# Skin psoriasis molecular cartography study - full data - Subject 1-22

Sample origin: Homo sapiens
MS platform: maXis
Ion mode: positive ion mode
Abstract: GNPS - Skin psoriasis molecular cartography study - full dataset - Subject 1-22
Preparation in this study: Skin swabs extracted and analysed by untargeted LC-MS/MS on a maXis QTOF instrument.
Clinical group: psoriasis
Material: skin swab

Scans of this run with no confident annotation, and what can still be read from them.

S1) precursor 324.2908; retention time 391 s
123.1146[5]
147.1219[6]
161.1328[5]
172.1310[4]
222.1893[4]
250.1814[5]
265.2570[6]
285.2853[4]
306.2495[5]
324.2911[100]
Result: Tentative composition C20H38NO2+. A better scan would help confirm this.

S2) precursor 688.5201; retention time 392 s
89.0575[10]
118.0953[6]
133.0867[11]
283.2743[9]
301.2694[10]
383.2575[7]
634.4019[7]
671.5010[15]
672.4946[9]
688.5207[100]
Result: Tentative composition C34H74NO12+. A better scan would help confirm this.

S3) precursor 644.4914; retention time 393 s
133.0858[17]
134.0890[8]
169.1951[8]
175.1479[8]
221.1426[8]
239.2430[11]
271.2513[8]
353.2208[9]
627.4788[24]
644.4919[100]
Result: Tentative composition C32H70NO11+. A better scan would help confirm this.

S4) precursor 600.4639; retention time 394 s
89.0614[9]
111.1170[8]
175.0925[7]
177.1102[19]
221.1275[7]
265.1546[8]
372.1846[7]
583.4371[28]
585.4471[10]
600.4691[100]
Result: The ion is C30H66NO10+. A better scan would help confirm this.

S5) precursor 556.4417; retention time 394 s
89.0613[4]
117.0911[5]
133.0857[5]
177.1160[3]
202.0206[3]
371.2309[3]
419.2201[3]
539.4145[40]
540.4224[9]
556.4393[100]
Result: Likely formula C28H58O9 ([M+NH4]+, ion C28H62NO9+). A better scan would help confirm this. (p = 0.90).
Structure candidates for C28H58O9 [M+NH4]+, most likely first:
  Octaethylene glycol monododecyl ether, CCCCCCCCCCCCOCCOCCOCCOCCOCCOCCOCCOCCO, p=0.38
  CCCCCCOCCOCCOCCOCCOCCOCCOCCOCCOCCCCCC, p=0.03
  something else, p=0.59
Peaks:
  117.0911 C6H13O2+
  133.0857 C6H13O3+
  539.4145 C28H59O9+ (NH3 lost)
  556.4393 precursor

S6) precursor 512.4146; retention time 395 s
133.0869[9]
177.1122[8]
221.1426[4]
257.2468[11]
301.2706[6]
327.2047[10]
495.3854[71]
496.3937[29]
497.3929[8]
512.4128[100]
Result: [M+NH4]+ of C26H54O8; a weak lead is Dodecylheptaglycol, CCCCCCCCCCCCOCCOCCOCCOCCOCCOCCOCCO or something close to it. (p = 0.56).
Structure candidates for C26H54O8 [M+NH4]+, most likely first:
  Dodecylheptaglycol, CCCCCCCCCCCCOCCOCCOCCOCCOCCOCCOCCO, p=0.56
  something else, p=0.44
Peaks:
  133.0869 C6H13O3+
  177.1122 C8H17O4+
  257.2468 C16H33O2+
  495.3854 C26H55O8+ (NH3 lost)
  512.4128 precursor

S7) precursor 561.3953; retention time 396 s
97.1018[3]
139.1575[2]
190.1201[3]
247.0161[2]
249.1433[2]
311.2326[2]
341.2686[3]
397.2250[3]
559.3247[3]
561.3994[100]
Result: Tentative composition C28H58NaO9+. This ion alone may not settle the call.

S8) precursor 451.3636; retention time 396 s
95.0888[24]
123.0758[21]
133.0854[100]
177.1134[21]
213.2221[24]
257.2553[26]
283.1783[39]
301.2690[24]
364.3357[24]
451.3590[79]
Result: Likely formula C24H50O7 ([M+H]+, ion C24H51O7+).
